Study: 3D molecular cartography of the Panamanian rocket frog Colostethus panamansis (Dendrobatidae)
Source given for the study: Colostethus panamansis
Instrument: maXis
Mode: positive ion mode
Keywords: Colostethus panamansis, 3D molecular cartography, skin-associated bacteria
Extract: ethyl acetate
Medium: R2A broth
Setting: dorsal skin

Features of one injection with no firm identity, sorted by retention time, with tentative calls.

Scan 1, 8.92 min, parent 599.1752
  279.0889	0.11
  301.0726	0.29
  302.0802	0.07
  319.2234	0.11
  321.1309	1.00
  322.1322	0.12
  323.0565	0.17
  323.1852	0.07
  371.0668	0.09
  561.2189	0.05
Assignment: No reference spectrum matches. Formula: undetermined.

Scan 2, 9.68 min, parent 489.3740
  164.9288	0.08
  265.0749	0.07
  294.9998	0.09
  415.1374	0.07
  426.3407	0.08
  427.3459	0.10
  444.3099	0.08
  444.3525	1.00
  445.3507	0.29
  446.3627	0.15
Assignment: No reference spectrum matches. Candidate ion formulas, none certain: C26H53N2O4S+ (score 0.10, explains 56%). Mass differences fit CH3NO to 444.3525.

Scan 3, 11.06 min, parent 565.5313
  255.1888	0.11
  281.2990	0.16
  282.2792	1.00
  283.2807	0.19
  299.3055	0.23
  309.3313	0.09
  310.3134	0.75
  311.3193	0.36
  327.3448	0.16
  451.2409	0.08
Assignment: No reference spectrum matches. Candidate ion formulas, none certain: C35H69N2O3+ (score 0.53, explains 52%). Top candidate: [M+H]+ of C35H68N2O3. Under C35H69N2O3+: fragment formulas: 310.3134 C20H40NO+, 299.3055 C18H39N2O+, 282.2792 C18H36NO+.

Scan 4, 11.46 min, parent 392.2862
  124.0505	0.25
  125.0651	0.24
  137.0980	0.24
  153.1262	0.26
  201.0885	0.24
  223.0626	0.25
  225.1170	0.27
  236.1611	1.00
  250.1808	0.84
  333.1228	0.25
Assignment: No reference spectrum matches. Formula: undetermined. Small ions: 137.0980 C9H13O+.

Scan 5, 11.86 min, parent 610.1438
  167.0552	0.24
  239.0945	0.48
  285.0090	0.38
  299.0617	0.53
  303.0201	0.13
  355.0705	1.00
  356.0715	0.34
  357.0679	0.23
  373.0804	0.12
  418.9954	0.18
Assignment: Reads as siloxane background ion.

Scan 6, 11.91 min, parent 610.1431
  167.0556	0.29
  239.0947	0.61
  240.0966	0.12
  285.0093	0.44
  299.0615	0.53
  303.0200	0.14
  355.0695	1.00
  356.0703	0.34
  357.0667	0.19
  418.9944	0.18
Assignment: Reads as siloxane background ion.

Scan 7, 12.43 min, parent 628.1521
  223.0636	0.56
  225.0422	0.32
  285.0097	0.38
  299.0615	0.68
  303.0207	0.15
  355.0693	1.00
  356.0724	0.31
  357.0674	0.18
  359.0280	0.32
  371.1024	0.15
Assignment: Reads as siloxane background ion.

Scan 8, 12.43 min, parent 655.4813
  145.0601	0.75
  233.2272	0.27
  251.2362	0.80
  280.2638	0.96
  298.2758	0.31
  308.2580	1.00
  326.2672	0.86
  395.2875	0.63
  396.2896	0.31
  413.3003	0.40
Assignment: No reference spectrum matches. Formula: undetermined.

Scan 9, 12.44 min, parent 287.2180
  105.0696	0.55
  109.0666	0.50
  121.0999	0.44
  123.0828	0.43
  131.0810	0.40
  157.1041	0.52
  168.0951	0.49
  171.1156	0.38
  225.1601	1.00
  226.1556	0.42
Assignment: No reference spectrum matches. Formula: undetermined.

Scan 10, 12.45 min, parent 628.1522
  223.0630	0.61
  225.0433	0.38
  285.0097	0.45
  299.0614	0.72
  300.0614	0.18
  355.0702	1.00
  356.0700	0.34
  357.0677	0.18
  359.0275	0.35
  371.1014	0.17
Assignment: Reads as siloxane background ion.

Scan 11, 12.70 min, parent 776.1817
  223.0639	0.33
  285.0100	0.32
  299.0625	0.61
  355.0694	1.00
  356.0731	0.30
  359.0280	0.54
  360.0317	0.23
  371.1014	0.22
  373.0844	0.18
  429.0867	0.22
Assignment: Reads as siloxane background ion.

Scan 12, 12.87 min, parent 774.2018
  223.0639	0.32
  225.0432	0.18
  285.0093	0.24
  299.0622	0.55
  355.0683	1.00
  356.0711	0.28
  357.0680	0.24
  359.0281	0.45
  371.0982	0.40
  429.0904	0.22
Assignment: Reads as siloxane background ion.

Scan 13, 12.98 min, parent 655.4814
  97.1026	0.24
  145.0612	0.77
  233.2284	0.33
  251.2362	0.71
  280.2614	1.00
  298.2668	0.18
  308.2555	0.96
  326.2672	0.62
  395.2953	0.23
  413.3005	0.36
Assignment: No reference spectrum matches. Formula: undetermined. Small ions: 97.1026 C7H13+.

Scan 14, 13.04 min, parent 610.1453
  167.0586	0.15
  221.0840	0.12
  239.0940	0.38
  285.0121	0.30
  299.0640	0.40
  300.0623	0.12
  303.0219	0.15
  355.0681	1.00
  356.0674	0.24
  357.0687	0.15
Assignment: Reads as siloxane background ion.

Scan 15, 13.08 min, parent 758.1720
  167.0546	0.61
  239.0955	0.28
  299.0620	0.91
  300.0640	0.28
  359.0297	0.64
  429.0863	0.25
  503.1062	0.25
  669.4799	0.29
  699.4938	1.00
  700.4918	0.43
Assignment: Reads as siloxane background ion.

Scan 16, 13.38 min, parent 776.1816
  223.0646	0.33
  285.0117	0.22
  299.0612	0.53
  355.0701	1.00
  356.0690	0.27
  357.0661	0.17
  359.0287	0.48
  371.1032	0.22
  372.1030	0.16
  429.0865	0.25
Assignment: Reads as siloxane background ion.

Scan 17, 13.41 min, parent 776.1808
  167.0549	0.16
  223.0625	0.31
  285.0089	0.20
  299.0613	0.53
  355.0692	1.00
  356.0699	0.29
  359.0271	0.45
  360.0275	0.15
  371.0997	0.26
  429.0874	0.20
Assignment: Reads as siloxane background ion.

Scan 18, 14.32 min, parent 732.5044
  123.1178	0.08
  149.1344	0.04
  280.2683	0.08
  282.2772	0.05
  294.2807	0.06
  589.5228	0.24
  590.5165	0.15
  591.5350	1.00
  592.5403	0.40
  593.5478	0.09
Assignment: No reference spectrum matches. Candidate ion formulas, none certain: C42H70NO9+ (score 0.33, explains 71%). Small ions: 123.1178 C9H15+.

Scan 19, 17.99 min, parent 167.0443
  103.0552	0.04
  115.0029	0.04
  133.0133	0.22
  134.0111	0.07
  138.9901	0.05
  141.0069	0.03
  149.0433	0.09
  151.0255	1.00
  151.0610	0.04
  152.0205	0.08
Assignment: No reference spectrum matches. Candidate ion formulas, none certain: C7H7N2O3+ (score 0.59, explains 42%). Top candidate: [M+H]+ of C7H6N2O3.

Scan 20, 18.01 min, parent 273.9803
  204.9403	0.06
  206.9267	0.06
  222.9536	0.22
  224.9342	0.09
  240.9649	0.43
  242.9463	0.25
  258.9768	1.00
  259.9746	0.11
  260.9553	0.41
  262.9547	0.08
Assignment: Reads as inorganic or metal-containing ion.

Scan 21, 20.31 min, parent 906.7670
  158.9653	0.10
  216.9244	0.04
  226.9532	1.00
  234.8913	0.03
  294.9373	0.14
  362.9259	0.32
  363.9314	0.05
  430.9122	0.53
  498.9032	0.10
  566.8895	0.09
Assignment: Reads as salt cluster ion (C12H11O22ClF3Na10K2+).

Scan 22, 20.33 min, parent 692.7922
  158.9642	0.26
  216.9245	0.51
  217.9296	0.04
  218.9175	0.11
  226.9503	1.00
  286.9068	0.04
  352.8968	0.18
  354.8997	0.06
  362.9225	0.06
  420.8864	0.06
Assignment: Reads as inorganic or metal-containing ion.

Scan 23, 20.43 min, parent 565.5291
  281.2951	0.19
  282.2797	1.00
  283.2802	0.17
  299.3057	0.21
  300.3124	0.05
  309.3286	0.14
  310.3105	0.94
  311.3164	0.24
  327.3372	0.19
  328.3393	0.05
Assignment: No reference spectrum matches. Candidate ion formulas, none certain: C35H69N2O3+ (score 0.59, explains 82%). Top candidate: [M+H]+ of C35H68N2O3. Under C35H69N2O3+: fragment formulas: 327.3372 C20H43N2O+, 310.3105 C20H40NO+, 309.3286 C20H41N2+, 299.3057 C18H39N2O+, 282.2797 C18H36NO+, 281.2951 C18H37N2+.
